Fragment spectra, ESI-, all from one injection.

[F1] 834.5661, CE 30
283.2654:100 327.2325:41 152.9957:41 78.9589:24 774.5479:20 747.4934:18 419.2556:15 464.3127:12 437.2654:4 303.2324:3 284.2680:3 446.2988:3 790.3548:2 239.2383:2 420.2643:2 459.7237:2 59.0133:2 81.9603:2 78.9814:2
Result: Ion formula C47H81NO9P-; adduct and structure open. The spectrum may be mixed. Retention 1055 s.

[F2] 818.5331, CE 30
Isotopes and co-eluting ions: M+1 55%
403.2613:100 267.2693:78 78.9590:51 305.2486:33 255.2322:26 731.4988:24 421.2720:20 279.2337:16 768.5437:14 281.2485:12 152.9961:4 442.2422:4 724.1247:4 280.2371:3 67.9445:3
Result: Tentatively the lipid PS O-40:7 (C46H78NO9P, [M-H]-). Retention 1049 s.
Assigned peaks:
- m/z 78.9590 O3P-
- m/z 152.9961 C3H6O5P-
- m/z 255.2322 C16H31O2-
- m/z 267.2693 C18H35O-
- m/z 279.2337 C18H31O2-
- m/z 281.2485 C18H33O2-
- m/z 305.2486 C20H33O2-
- m/z 403.2613 C21H40O5P-
- m/z 421.2720 C21H42O6P-

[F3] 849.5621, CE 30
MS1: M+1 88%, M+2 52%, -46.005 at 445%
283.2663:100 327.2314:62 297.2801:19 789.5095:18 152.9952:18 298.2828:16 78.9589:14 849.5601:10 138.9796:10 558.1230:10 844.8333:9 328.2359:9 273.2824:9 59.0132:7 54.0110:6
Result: Ion formula C48H82O10P-; adduct and structure open. Retention 1057 s.
Assigned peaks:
- m/z 59.0132 C2H3O2-
- m/z 78.9589 O3P-
- m/z 138.9796 C2H4O5P-
- m/z 152.9952 C3H6O5P-
- m/z 297.2801 C19H37O2-
- m/z 327.2314 C15H36O5P-
- m/z 789.5095 C45H74O9P- (loss of C3H8O)
- m/z 849.5601 C48H82O10P- precursor

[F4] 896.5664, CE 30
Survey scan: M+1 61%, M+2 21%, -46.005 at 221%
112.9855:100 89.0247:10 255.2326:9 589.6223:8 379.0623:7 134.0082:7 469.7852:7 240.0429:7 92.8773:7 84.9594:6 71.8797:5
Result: Tentative composition C48H83NO12P-. This ion alone may not settle the call. Much of the strong signal is not assigned to this ion. Retention 1045 s.

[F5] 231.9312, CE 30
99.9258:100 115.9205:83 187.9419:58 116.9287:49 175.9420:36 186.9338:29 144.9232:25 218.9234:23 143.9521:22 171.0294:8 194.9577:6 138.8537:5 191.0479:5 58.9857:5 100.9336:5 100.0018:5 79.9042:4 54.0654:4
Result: Likely inorganic or metal-containing ion. Retention 1048 s.

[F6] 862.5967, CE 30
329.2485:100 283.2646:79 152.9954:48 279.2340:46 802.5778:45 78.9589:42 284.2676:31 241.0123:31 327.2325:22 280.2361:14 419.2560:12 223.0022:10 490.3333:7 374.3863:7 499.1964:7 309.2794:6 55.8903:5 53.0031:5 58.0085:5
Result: Tentative composition C49H85NO9P-. The spectrum may be mixed. Retention 1058 s.
Assigned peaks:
- m/z 53.0031 C3HO-
- m/z 78.9589 O3P-
- m/z 152.9954 C3H6O5P-
- m/z 223.0022 C6H8O7P-
- m/z 241.0123 C6H10O8P-
- m/z 283.2646 C18H35O2-
- m/z 309.2794 C20H37O2-
- m/z 327.2325 C22H31O2-
- m/z 329.2485 C22H33O2-
- m/z 419.2560 C21H40O6P-
- m/z 802.5778 C47H81NO7P- (loss of C2H4O2)

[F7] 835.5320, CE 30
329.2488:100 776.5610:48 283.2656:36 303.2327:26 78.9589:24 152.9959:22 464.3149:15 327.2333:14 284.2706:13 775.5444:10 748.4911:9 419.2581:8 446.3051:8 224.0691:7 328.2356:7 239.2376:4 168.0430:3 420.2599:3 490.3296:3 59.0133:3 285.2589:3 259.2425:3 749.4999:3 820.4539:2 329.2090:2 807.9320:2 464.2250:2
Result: Tentative composition C43H80O13P-. Class: Glycerophospholipids. This scan alone may not settle the call. The spectrum may be mixed. Retention 1054 s.
Assigned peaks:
- m/z 78.9589 O3P-
- m/z 152.9959 C3H6O5P-
- m/z 303.2327 C20H31O2-
- m/z 327.2333 C22H31O2-
- m/z 329.2488 C22H33O2-
- m/z 419.2581 C28H35O3-
- m/z 464.3149 C27H44O6-•

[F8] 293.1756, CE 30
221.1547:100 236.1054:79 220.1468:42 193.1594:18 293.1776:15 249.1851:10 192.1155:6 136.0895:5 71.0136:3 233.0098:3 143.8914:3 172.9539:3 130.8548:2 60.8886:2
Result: [M-H]- of C17H26O4; probably CC(C)(C)C1=CC(O)(CCC(=O)O)C=C(C(C)(C)C)C1=O or a near isomer. Retention 1048 s.
Assigned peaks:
- m/z 193.1594 C13H21O-
- m/z 220.1468 C14H20O2-•
- m/z 221.1547 C14H21O2- (loss of C3H4O2)
- m/z 236.1054 C13H16O4-•
- m/z 249.1851 C16H25O2- (loss of CO2)
- m/z 293.1776 C17H25O4- precursor
Chance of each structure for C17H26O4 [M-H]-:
- 0.44 CC(C)(C)C1=CC(O)(CCC(=O)O)C=C(C(C)(C)C)C1=O
- 0.56 not listed

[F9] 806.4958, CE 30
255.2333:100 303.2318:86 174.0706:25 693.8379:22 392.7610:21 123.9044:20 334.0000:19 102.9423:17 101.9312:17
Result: Tentative composition C42H74NNaO10P-. This ion alone may not settle the call. Retention 1048 s.

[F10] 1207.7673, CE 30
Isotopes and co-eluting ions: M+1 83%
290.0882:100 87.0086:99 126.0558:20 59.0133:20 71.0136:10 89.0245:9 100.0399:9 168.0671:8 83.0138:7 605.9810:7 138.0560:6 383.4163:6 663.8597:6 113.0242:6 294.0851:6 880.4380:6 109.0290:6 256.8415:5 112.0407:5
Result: Likely formula C61H112N2O21 ([M-H]-, ion C61H111N2O21-). Retention 1049 s.
Assigned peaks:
- m/z 59.0133 C2H3O2-
- m/z 71.0136 C3H3O2-
- m/z 83.0138 C4H3O2-
- m/z 87.0086 C3H3O3-
- m/z 89.0245 C3H5O3-
- m/z 100.0399 C4H6NO2-
- m/z 109.0290 C6H5O2-
- m/z 112.0407 C5H6NO2-
- m/z 113.0242 C5H5O3-
- m/z 126.0558 C6H8NO2-
- m/z 138.0560 C7H8NO2-
- m/z 168.0671 C8H10NO3-
- m/z 290.0882 C11H16NO8-
Chance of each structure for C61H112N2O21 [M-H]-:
- 0.17 GM3 d20:0/18:1, CCCCCCC=CCCCCCCCCCC(=O)NC(COC1OC(CO)C(OC2OC(CO)C(O)C(OC3(C(=O)O)CC(O)C(NC(C)=O)C(C(O)C(O)CO)O3)C2O)C(O)C1O)C(O)CCCCCCCCCCCCCCCCC
- 0.09 GM3 d18:1/20:0, CCCCCCCCCCCCCC=CC(O)C(COC1OC(CO)C(OC2OC(CO)C(O)C(OC3(C(=O)O)CC(O)C(NC(C)=O)C(C(O)C(O)CO)O3)C2O)C(O)C1O)NC(=O)CCCCCCCCCCCCCCCCCCC
- 0.74 not listed

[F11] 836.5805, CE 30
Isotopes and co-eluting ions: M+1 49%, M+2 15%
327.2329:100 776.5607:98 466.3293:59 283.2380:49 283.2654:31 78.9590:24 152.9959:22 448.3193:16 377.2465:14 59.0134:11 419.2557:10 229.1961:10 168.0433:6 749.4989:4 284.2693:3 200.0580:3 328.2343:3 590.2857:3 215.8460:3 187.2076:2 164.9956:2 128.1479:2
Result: Tentatively the lipid PC O-38:6 (C46H82NO7P, [M+HCOO]-). Retention 1043 s.
Assigned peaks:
- m/z 59.0134 C2H3O2-
- m/z 78.9590 O3P-
- m/z 152.9959 C3H6O5P-
- m/z 168.0433 C4H11NO4P-
- m/z 229.1961 C17H25-
- m/z 327.2329 C22H31O2-
- m/z 377.2465 C19H38O5P-
- m/z 419.2557 C21H40O6P-
- m/z 448.3193 C23H47NO5P-
- m/z 466.3293 C23H49NO6P-
- m/z 776.5607 C45H79NO7P- (loss of C2H4O2)

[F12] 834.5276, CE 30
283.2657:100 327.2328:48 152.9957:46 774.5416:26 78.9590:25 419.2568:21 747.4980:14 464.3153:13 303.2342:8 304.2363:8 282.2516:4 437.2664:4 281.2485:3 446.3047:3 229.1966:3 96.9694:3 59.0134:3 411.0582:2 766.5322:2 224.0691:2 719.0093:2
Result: Ion formula C46H77NO10P-; adduct and structure open. The spectrum may be mixed. Retention 1044 s.
Assigned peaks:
- m/z 78.9590 O3P-
- m/z 152.9957 C3H6O5P-
- m/z 327.2328 C22H31O2-
- m/z 419.2568 C21H40O6P-
- m/z 464.3153 C23H47NO6P-
- m/z 747.4980 C43H72O8P- (loss of C3H5NO2)

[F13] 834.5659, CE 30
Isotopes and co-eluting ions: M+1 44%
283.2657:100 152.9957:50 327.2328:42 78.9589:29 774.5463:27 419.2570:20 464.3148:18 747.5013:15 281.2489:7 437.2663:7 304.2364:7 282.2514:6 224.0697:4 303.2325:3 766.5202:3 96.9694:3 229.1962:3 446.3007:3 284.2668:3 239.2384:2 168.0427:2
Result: Ion formula C47H81NO9P-; adduct and structure open. Retention 1043 s.
Assigned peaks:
- m/z 78.9589 O3P-
- m/z 152.9957 C3H6O5P-
- m/z 281.2489 C18H33O2-
- m/z 327.2328 C22H31O2-
- m/z 419.2570 C21H40O6P-
- m/z 437.2663 C21H42O7P-
- m/z 464.3148 C23H47NO6P-
- m/z 747.5013 C46H70NO5P-•
- m/z 774.5463 C45H77NO7P- (loss of C2H4O2)

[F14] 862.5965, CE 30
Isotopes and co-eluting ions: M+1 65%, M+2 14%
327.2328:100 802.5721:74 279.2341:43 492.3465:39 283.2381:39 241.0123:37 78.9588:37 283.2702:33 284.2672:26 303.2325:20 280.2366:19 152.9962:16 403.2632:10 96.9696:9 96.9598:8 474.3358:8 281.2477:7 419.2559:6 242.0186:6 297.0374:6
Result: Likely the lipid PC O-40:7 (C48H84NO7P, [M+HCOO]-). Retention 1047 s.
Assigned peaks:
- m/z 78.9588 O3P-
- m/z 96.9696 H2O4P-
- m/z 152.9962 C3H6O5P-
- m/z 241.0123 C6H10O8P-
- m/z 281.2477 C18H33O2-
- m/z 297.0374 C9H14O9P-
- m/z 303.2325 C20H31O2-
- m/z 327.2328 C22H31O2-
- m/z 403.2632 C28H35O2-
- m/z 419.2559 C21H40O6P-
- m/z 474.3358 C25H49NO5P-
- m/z 492.3465 C25H51NO6P-

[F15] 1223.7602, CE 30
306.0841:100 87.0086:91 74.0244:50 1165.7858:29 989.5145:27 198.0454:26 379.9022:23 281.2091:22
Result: Unknown. Retention 1046 s.

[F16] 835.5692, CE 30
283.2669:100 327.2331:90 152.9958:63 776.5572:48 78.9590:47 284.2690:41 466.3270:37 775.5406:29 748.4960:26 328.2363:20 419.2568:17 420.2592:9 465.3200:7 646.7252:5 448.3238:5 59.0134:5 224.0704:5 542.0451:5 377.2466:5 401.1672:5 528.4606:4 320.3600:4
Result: Ion formula C47H81NO9P-; adduct and structure open. The selected precursor is its M+1 isotope peak. Retention 1044 s.

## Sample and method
Acquired on: Thermo Q Exactive Orbitrap
Preparation in this study: Heart tissue (15 mg) extracted with 90% isopropanol, dried, reconstituted in acetonitrile/isopropanol/water with Splash Lipidomix standards. C18 reversed-phase UHPLC, Q Exactive Orbitrap, data-dependent MS/MS, positive and negative mode in separate runs.
Run type: pooled QC
Method: negative mode
Sample metadata: chromatography: Reversed phase; Imtakt Cadenza CD-C18 (150 x 2.1mm, 3um); genotype: WT; material: Heart
Title: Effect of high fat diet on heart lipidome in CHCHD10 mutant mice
